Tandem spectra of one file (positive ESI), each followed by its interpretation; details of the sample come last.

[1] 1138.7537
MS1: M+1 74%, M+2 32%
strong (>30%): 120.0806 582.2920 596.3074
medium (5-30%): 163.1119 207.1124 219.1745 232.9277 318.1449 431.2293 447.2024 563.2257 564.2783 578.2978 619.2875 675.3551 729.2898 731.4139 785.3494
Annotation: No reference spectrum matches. No confident formula. Fragments with one fitting formula: 163.1119 C11H15O+, 120.0806 C8H10N+. Eluted at 292 s. CE 35.

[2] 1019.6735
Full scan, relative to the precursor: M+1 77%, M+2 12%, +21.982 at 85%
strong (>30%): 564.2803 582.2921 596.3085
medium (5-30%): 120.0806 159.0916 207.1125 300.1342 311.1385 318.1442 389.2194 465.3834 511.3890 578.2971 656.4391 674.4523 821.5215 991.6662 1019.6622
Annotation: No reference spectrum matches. No confident formula. Fragments with one fitting formula: 159.0916 C10H11N2+, 120.0806 C8H10N+. Eluted at 287 s. CE 35.

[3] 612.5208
strong (>30%): 89.0595 133.0857 277.2158 [C18H29O2+] 295.2263 [C18H31O3+]
medium (5-30%): 83.0854 [C6H11+] 85.1011 [C6H13+] 103.0678 155.1063 [C9H15O2+] 171.1112 173.1174 [C9H17O3+] 185.9105 219.1460 270.1310 347.7410 352.3855 421.7003 502.8101
Annotation: Ion C36H70NO6+, likely [M+NH4]+ of C36H66O6; structure open. A better scan would help confirm this. The spectrum may be mixed. Eluted at 287 s. CE 35.

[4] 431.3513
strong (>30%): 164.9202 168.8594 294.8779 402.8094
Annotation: Composition C28H47O3+; not identified further. A better scan would help confirm this. Some main peaks are unassigned, so the spectrum may be mixed. Eluted at 296 s. CE 35.

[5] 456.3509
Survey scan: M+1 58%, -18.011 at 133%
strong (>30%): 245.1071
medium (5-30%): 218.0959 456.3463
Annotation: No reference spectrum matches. Candidate ion formulas, none certain: C26H50NO3S+, score 0.31. Eluted at 296 s. CE 35.

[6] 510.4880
strong (>30%): 89.0595 228.2320 [C14H30NO+] 282.2791 [C18H36NO+] 492.4779 [C32H62NO2+ (loss of H2O)]
medium (5-30%): 71.0854 [C5H11+] 85.1011 [C6H13+] 97.1010 [C7H13+] 103.0388 [C4H7O3+] 109.1011 [C8H13+] 121.1012 [C9H13+] 133.0859 177.1118 241.2165 [C15H29O2+] 265.2523 [C18H33O+] 283.1751 297.1543 465.3798 510.4901 [precursor]
Annotation: Ion formula probably C32H64NO3+. The spectrum may be mixed. Eluted at 291 s. CE 35.
Possible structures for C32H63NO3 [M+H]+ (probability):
  N-myristoyl-3-ketodihydrosphingosine, CCCCCCCCCCCCCCCC(=O)C(CO)NC(=O)CCCCCCCCCCCCC: 0.18
  something else: 0.82

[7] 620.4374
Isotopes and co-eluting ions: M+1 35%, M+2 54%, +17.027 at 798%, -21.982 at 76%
strong (>30%): 89.0596 133.0857 620.4413
medium (5-30%): 85.8769 121.0647 144.8532 165.0905 211.8127 227.2001 233.1897 277.2160 277.9949 291.1115 335.8323 491.2884 603.4094
Annotation: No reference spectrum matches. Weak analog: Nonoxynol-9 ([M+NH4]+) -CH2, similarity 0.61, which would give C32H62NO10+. No confident formula. Neutral losses: NH3 to 603.4094. Fragments with one fitting formula: 121.0647 C8H9O+, 89.0596 C4H9O2+. Eluted at 297 s. CE 35.

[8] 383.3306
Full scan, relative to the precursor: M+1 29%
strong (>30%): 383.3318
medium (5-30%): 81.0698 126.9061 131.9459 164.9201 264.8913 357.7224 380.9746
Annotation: Composition C27H43O+; not identified further. A better scan would help confirm this. Eluted at 290 s. CE 35.

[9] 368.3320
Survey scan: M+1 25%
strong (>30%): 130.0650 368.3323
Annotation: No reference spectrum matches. Candidate ion formulas, none certain: C26H42N+, score 0.53. Fragments with one fitting formula: 130.0650 C9H8N+. Eluted at 297 s. CE 35.

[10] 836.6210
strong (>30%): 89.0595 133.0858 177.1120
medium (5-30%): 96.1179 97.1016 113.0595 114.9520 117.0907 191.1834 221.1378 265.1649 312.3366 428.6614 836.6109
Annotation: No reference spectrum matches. No confident formula. Fragments with one fitting formula: 117.0907 C6H13O2+, 113.0595 C6H9O2+, 97.1016 C7H13+, 89.0595 C4H9O2+. Eluted at 294 s. CE 35.

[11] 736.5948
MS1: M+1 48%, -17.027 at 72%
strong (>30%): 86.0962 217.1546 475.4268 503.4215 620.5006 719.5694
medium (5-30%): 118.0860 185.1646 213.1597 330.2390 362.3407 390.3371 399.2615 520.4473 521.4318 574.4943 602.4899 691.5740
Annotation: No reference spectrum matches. No confident formula. Neutral losses: NH3 to 719.5694, CH3NO to 691.5740. Fragments with one fitting formula: 118.0860 C5H12NO2+, 86.0962 C5H12N+. Eluted at 294 s. CE 35.

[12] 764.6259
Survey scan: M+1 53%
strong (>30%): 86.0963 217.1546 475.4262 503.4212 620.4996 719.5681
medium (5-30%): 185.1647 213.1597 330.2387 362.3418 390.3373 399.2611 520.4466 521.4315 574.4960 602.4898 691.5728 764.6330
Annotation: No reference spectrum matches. No confident formula. Neutral losses: C2H7N to 719.5681. Fragments with one fitting formula: 86.0963 C5H12N+. Eluted at 296 s. CE 35.

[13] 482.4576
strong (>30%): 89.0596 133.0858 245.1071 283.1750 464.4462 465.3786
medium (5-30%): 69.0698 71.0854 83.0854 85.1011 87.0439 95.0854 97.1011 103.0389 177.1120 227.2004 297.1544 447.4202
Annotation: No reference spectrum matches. No confident formula. Neutral losses: H2O to 464.4462. Fragments with one fitting formula: 103.0389 C4H7O3+, 97.1011 C7H13+, 95.0854 C7H11+, 89.0596 C4H9O2+, 87.0439 C4H7O2+, 85.1011 C6H13+, 83.0854 C6H11+, 71.0854 C5H11+, 69.0698 C5H9+. The spectrum may be mixed. Eluted at 298 s. CE 35.

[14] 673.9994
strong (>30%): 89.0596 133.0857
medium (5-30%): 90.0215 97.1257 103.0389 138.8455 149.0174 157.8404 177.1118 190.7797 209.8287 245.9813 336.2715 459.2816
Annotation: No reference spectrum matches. No confident formula. Fragments with one fitting formula: 103.0389 C4H7O3+, 89.0596 C4H9O2+. Eluted at 299 s. CE 35.

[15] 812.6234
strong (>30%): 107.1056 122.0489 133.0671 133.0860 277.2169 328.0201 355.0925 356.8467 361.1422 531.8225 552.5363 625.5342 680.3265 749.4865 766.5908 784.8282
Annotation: Ion formula probably C46H86NO10+. A better scan would help confirm this. Eluted at 287 s. CE 35.

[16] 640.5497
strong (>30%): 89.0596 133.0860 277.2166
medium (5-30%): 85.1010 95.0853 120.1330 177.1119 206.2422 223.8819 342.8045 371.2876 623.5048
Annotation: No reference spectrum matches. No confident formula. Fragments with one fitting formula: 95.0853 C7H11+, 89.0596 C4H9O2+, 85.1010 C6H13+. The spectrum may be mixed. Eluted at 286 s. CE 35.

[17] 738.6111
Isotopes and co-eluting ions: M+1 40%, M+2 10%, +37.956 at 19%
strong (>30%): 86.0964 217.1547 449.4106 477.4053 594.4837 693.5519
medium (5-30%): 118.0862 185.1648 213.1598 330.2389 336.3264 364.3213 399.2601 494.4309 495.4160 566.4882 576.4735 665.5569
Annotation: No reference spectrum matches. No confident formula. Neutral losses: C2H7N to 693.5519. Fragments with one fitting formula: 118.0862 C5H12NO2+, 86.0964 C5H12N+. Eluted at 295 s. CE 35.

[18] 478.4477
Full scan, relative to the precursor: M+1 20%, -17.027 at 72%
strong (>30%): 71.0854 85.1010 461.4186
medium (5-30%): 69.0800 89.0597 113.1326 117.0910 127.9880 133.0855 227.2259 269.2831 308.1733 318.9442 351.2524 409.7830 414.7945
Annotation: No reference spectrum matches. No confident formula. Fragments with one fitting formula: 117.0910 C6H13O2+, 113.1326 C8H17+, 89.0597 C4H9O2+, 85.1010 C6H13+, 71.0854 C5H11+. Eluted at 295 s. CE 35.

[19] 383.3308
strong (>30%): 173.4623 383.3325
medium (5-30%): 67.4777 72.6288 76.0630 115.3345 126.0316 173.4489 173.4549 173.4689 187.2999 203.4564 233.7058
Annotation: Composition C27H43O+; not identified further. A better scan would help confirm this. Some main peaks are unassigned, so the spectrum may be mixed. Eluted at 293 s. CE 35.

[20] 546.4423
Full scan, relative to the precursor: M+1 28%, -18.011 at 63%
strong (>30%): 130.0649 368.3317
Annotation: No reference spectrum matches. Candidate ion formulas, none certain: C36H56N3O+, score 0.56. Assuming C36H56N3O+: fragments: 368.3317 C26H42N+, 130.0649 C9H8N+. Eluted at 296 s. CE 35.

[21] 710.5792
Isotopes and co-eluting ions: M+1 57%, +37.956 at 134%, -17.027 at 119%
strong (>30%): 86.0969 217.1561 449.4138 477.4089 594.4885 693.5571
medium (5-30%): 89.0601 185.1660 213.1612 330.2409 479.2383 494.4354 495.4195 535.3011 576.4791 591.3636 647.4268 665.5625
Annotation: Ion formula probably C38H80NO10+. Another ion of the same compound would help confirm this. Eluted at 293 s. CE 35.

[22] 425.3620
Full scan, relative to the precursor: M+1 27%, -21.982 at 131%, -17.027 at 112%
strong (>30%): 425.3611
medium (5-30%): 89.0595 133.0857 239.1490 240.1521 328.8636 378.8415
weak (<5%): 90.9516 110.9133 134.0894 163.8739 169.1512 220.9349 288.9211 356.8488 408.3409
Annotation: Ion formula probably C24H50NaO4+. Another ion of the same compound would help confirm this. Eluted at 291 s. CE 35.

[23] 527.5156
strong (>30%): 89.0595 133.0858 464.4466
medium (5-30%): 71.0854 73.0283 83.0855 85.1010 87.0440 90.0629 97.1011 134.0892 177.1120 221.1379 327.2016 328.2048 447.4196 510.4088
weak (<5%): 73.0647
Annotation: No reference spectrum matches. No confident formula. Fragments with one fitting formula: 97.1011 C7H13+, 89.0595 C4H9O2+, 87.0440 C4H7O2+, 85.1010 C6H13+, 83.0855 C6H11+, 73.0283 C3H5O2+, 71.0854 C5H11+. The spectrum may be mixed. Eluted at 295 s. CE 35.

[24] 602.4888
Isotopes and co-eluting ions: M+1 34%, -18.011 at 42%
strong (>30%): 602.4887 [precursor]
weak (<5%): 81.0699 [C6H9+] 87.0438 [C4H7O2+] 89.0595 90.0628 95.0851 [C7H11+] 133.0856 177.1120 251.7162 279.1707 [C15H23N2O3+] 542.4573 [C35H60NO3+ (loss of CH4N2O)] 566.4678 [C36H60N3O2+ (loss of 2 H2O)] 574.4554 [C34H60N3O4+ (loss of C2H4)] 584.4792 [C36H62N3O3+ (loss of H2O)]
Annotation: Ion C36H64N3O4+, likely [M+H]+ of C36H63N3O4; structure open. Eluted at 288 s. CE 35.

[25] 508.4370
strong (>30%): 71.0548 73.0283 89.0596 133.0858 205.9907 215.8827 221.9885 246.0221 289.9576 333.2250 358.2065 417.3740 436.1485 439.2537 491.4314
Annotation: Ion formula probably C31H58NO4+. A better scan would help confirm this. Some main peaks are unassigned, so the spectrum may be mixed. The spectrum may be mixed. Eluted at 295 s. CE 35.

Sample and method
Source: Homo sapiens
Mass spectrometer: Obitrap ID-X Tribrid
Material: tibial bone
Time: 834 days post-mortem
Method: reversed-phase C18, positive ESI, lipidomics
Decomposition stage: Skeletonised
Clinical group: deceased body donor
Data set: The “ForensOMICS” approach to forensic post-mortem interval estimation: combining metabolomics, lipidomics and proteomics for the analysis human skeletal remains
